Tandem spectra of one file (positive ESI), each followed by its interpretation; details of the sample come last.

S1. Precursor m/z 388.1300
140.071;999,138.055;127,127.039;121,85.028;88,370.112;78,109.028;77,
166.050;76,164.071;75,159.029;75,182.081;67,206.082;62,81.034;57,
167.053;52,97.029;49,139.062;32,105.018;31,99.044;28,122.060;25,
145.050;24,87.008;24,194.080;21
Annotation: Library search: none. No confident formula. Fragments with one fitting formula: 138.055 C7H8NO2+, 85.028 C4H5O2+, 81.034 C5H5O+. RT 54 s.

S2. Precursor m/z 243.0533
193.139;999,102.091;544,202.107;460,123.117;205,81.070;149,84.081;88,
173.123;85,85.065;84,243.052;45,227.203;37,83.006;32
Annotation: Composition C11H12KN2O2+; not identified further. Another ion of the same compound would help confirm this. Some main peaks are unassigned, so the spectrum may be mixed. RT 68 s.

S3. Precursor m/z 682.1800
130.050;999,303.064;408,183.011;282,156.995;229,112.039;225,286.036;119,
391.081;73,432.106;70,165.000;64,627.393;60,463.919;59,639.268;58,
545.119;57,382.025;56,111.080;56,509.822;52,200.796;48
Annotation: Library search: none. No confident formula. Fragments with one fitting formula: 130.050 C5H8NO3+, 112.039 C5H6NO2+. RT 78 s.

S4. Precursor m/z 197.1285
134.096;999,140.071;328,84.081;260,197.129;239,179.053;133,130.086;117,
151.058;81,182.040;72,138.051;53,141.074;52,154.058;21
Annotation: [M+H]+ of C10H16N2O2; best candidate, uncertain: alpha-Amino-1H-pyrrole-1-hexanoic acid, NC(CCCCn1cccc1)C(=O)O. Estimated probability 0.68. RT 97 s.
Assigned peaks: 197.129: precursor; 140.071: C7H10NO2+ (C3H7N lost); 134.096: C9H12N+ (CH5NO2 lost); 130.086: C6H12NO2+ (C4H5N lost); 84.081: C5H10N+ (C5H7NO2 lost)
Candidates for C10H16N2O2 [M+H]+, with the chance of each: alpha-Amino-1H-pyrrole-1-hexanoic acid, NC(CCCCn1cccc1)C(=O)O: 68%; none of these: 32%

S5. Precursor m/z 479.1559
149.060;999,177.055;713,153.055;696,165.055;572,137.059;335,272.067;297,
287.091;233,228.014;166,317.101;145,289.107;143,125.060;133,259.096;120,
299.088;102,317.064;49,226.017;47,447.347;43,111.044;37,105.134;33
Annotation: Ion C23H27O11+, likely [M+H]+ of C23H26O11; structure open. Estimated probability 0.89. RT 96 s.
Assigned peaks: 317.101: C17H17O6+ (C6H10O5 lost); 317.064: C16H13O7+ (C7H14O4 lost); 289.107: C16H17O5+ (C7H10O6 lost); 287.091: C16H15O5+ (C7H12O6 lost); 272.067: C15H12O5+•; 259.096: C15H15O4+; 177.055: C10H9O3+; 165.055: C9H9O3+; 153.055: C8H9O3+; 149.060: C9H9O2+; 137.059: C8H9O2+; 125.060: C7H9O2+

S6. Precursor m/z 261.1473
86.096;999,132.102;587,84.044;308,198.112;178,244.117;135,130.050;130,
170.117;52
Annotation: Tentatively gamma-Glutamylleucine, CC(C)CC(NC(=O)CCC(N)C(=O)O)C(=O)O or a related isomer (C11H20N2O5, [M+H]+). Estimated probability 0.66. RT 63 s.
Assigned peaks: 244.117: C11H18NO5+ (NH3 lost); 198.112: C10H16NO3+ (CH5NO2 lost); 170.117: C9H16NO2+ (C2H5NO3 lost); 132.102: C6H14NO2+ (C5H7NO3 lost); 130.050: C5H8NO3+ (C6H13NO2 lost); 86.096: C5H12N+ (C6H9NO5 lost); 84.044: C4H6NO+ (C7H15NO4 lost)
Candidates for C11H20N2O5 [M+H]+, with the chance of each: gamma-Glutamylleucine, CC(C)CC(NC(=O)CCC(N)C(=O)O)C(=O)O: 38%; gamma-Glu-Ile, CCC(C)C(NC(=O)CCC(N)C(=O)O)C(=O)O: 11%; 2-[[(4S)-4-amino-4-carboxybutanoyl]amino]hexanoic acid, CCCCC(NC(=O)CCC(N)C(=O)O)C(=O)O: 3%; none of these: 48%

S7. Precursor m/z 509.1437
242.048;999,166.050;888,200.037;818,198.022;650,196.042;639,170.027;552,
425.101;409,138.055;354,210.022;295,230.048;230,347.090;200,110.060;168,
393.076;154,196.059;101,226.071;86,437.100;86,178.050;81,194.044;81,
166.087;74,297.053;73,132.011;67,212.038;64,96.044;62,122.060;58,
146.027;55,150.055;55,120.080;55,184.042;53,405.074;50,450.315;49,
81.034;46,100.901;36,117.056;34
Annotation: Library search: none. Tentative formulas, best first: C19H29N2O12S+, score 0.10. Neutral losses: C6H10O5 to 347.090. Fragments with one fitting formula: 120.080 C8H10N+, 110.060 C6H8NO+. RT 39 s.

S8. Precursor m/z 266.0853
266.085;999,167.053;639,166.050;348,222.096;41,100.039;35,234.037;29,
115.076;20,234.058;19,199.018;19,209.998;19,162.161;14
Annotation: Composition C12H13N2O5+; not identified further. The selected precursor is its M+1 isotope peak. RT 89 s.

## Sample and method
Organism: Zea mays, Bacillus subtilis
MS platform: Q-Exactive
Preparation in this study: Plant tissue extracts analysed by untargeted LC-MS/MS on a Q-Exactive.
Material: root
Time: time point T4
Title: Corn Time Laps II
Keywords: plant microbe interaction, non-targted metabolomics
